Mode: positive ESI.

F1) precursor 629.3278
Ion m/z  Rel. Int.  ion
53.8999  0.05
54.9083  0.05
81.0701  0.12  C6H9+
84.0808  0.08  C5H10N+
102.0912  0.10  C5H12NO+
123.1167  0.35  C9H15+
202.1070  0.24  C9H16NO4+
203.0551  0.13  C8H11O6+
260.1127  1.00  C11H18NO6+
324.2171  0.07  C18H30NO4+
371.2186  0.11  C18H31N2O6+
375.0161  0.06
Call: Ion formula probably C30H49N2O12+. Retention time: 3.1 min.

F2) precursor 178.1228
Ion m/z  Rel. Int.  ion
58.0656  0.18  C3H8N+
59.0734  0.02
73.0287  0.05
88.0217  0.02
91.0543  0.11  C7H7+ loss of C4H9NO
105.0334  0.05  C7H5O+ loss of C4H11N
119.0492  0.46  C8H7O+ loss of C3H9N
120.0524  0.05
128.9507  0.02
147.0441  0.01
155.9745  0.02
178.1226  1.00  C11H16NO+ precursor
Call: C11H16NO+; most likely C11H16NO as [M]+. No structure assigned. Retention time: 3.0 min.
Ranked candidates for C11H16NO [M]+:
trimethyl(phenacyl)azanium, C[N+](C)(C)CC(=O)c1ccccc1: 0.52
something else: 0.48

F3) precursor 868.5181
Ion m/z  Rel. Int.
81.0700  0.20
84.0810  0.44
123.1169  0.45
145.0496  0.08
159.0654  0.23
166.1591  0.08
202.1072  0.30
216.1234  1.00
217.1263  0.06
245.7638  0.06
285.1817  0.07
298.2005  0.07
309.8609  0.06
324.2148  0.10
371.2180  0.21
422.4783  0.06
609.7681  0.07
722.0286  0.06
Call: Fragments with one fitting formula: 166.1591 C11H20N+, 123.1169 C9H15+, 84.0810 C5H10N+, 81.0700 C6H9+. Retention time: 3.0 min.

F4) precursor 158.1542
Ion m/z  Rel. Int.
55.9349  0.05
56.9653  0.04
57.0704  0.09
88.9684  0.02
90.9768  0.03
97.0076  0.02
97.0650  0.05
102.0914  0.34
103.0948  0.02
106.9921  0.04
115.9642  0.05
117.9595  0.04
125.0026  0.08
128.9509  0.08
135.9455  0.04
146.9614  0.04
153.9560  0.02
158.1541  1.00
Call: C9H20NO+; most likely C9H19NO as [M+H]+. No structure assigned. Retention time: 3.2 min.

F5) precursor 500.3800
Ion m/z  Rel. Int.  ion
57.0340  0.07  C3H5O+
59.0496  1.00  C3H7O+
60.0529  0.03
115.0754  0.04
117.0911  0.37  C6H13O2+
175.1329  0.15  C9H19O3+
233.1741  0.05  C12H25O4+
447.3488  0.02
Call: Likely PPG (8), CC(O)COC(C)COC(C)COC(C)COC(C)COC(C)COC(C)COC(C)CO (C24H50O9, [M+NH4]+). Likely class: Organooxygen compounds. Retention time: 3.1 min.
Ranked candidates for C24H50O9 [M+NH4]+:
PPG (8), CC(O)COC(C)COC(C)COC(C)COC(C)COC(C)COC(C)COC(C)CO: 0.72
CC(O)COC(C)COC(C)COC(C)COCC(C)OCC(C)OCC(C)OCC(C)O: 0.06
something else: 0.22

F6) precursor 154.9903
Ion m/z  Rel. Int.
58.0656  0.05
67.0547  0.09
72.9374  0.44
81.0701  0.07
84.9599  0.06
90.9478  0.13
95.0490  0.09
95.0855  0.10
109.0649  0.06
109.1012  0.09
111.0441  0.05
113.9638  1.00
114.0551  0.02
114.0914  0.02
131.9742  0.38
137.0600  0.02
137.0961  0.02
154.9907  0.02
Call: Likely inorganic or metal-containing ion. Retention time: 3.1 min.

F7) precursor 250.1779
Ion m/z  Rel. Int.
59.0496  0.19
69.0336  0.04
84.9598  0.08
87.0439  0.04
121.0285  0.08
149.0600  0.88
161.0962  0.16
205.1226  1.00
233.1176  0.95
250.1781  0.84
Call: Ion formula C13H25NNaO2+; adduct and structure open. Another ion of the same compound would help confirm this. Much of the strong signal is not assigned to this ion. Retention time: 3.1 min.

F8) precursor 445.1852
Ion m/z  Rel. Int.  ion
69.0339  0.10  C4H5O+
85.0285  0.03
91.0577  0.04
111.0442  0.03
119.0856  1.00  C9H11+
120.0887  0.09
129.0550  0.02
133.0650  0.10  C9H9O+
135.0806  0.03
147.0651  0.04
149.0596  0.13  C9H9O2+
167.0539  0.02
250.9411  0.02
359.0277  0.03
383.7089  0.02
Call: C24H29O8+; most likely C24H28O8 as [M+H]+. No structure assigned. Retention time: 3.1 min.

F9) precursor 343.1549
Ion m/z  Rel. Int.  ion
89.0599  0.06
105.0336  0.66  C7H5O+
106.0370  0.05
163.0754  1.00  C10H11O2+
164.0788  0.11
279.0901  0.02
Call: Tentatively Di(propylene glycol) dibenzoate, CC(COCC(C)OC(=O)c1ccccc1)OC(=O)c1ccccc1 (C20H22O5, [M+H]+). Retention time: 3.2 min.
Ranked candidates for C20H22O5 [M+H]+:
Di(propylene glycol) dibenzoate, CC(COCC(C)OC(=O)c1ccccc1)OC(=O)c1ccccc1: 0.61
2-(2-benzoyloxypropoxy)propyl benzoate, CC(COC(=O)c1ccccc1)OCC(C)OC(=O)c1ccccc1: 0.11
3-(3-benzoyloxypropoxy)propyl benzoate, O=C(OCCCOCCCOC(=O)c1ccccc1)c1ccccc1: 0.10
2-(1-benzoyloxypropan-2-yloxy)propyl benzoate, CC(COC(=O)c1ccccc1)OC(C)COC(=O)c1ccccc1: 0.09
something else: 0.09

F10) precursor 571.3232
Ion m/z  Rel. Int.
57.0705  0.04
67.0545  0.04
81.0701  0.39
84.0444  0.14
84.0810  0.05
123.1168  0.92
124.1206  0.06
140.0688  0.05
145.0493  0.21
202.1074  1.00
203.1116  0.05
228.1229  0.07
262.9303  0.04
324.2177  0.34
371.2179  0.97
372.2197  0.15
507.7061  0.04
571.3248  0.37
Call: Fragments with one fitting formula: 123.1168 C9H15+, 84.0444 C4H6NO+, 81.0701 C6H9+. Retention time: 3.0 min.

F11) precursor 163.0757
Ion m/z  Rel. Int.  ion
82.0140  0.03
84.9598  0.04
100.0244  0.12
105.0336  1.00  C7H5O+ loss of C3H6O
106.0369  0.06
107.0492  0.11  C7H7O+ loss of C3H4O
116.9662  0.03
118.0349  0.03
135.0804  0.06  C9H11O+ loss of CO
139.9822  0.12
140.0299  0.03
163.0755  0.29  C10H11O2+ precursor
Call: Ion formula C10H11O2+; adduct and structure open. This scan alone may not settle the call. Retention time: 3.1 min.
Ranked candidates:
3-hydroxypropyl benzoate, O=C(OCCCO)c1ccccc1 as [M+H-H2O]+: 0.04
Benzoylacetone, CC(=O)CC(=O)c1ccccc1 as [M+H]+: 0.04
Allyl benzoate, C=CCOC(=O)c1ccccc1 as [M+H]+: 0.03
something else: 0.89

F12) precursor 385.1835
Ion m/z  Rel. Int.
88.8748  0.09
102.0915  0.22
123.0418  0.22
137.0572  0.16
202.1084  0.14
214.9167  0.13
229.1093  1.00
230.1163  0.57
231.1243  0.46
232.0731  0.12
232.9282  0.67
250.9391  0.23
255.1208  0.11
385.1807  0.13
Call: Ion formula probably C17H30NaO8+. Another ion of the same compound would help confirm this. Retention time: 3.1 min.

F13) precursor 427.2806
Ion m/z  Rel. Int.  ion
58.0656  1.00  C3H8N+
59.0692  0.02
67.0545  0.03
80.9480  0.03
81.0701  0.12  C6H9+
84.0808  0.02
90.9766  0.04
123.1169  0.23  C9H15+
138.0921  0.02
140.1432  0.20  C9H18N+
213.0361  0.04
232.9276  0.10
238.1055  0.03
250.9380  0.04
258.1698  0.11  C13H24NO4+
259.1722  0.02
380.2794  0.05
427.2795  0.59  C22H39N2O6+ precursor
Call: C22H39N2O6+; most likely C22H38N2O6 as [M+H]+. No structure assigned. Retention time: 3.0 min.

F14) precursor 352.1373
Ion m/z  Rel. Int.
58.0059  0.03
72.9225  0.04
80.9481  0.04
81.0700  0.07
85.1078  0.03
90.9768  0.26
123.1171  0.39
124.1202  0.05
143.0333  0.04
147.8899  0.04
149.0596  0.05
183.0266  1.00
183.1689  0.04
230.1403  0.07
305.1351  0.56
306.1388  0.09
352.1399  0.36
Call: Fragments with one fitting formula: 123.1171 C9H15+, 81.0700 C6H9+. Formula candidates: C15H23NNaO7+, score 0.22. Retention time: 3.0 min.

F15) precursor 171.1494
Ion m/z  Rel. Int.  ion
55.0547  0.14  C4H7+
72.0447  0.53  C3H6NO+ loss of C6H13N
83.0858  0.16  C6H11+ loss of C3H8N2O
88.9527  0.78
89.0711  0.76  C3H9N2O+ loss of C6H10
97.1011  0.08  C7H13+ loss of C2H6N2O
100.1121  0.83  C6H14N+ loss of C3H5NO
106.9632  0.12
113.1074  0.14  C6H13N2+ loss of C3H6O
125.9609  0.10
128.9504  0.10
130.0612  0.68
130.9665  0.22
142.1466  0.66
146.9615  0.09
147.9897  0.08
148.9771  0.52
171.1492  1.00  C9H19N2O+ precursor
Call: C9H19N2O+; most likely C9H18N2O as [M+H]+. No structure assigned. Retention time: 3.1 min.
Ranked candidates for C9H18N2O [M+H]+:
3-Cyclohexyl-1,1-dimethylurea, CN(C)C(=O)NC1CCCCC1: 0.32
1-Cyclohexyl-3-ethylurea, CCNC(=O)NC1CCCCC1: 0.04
something else: 0.64

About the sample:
MS platform: Q Exactive
Sample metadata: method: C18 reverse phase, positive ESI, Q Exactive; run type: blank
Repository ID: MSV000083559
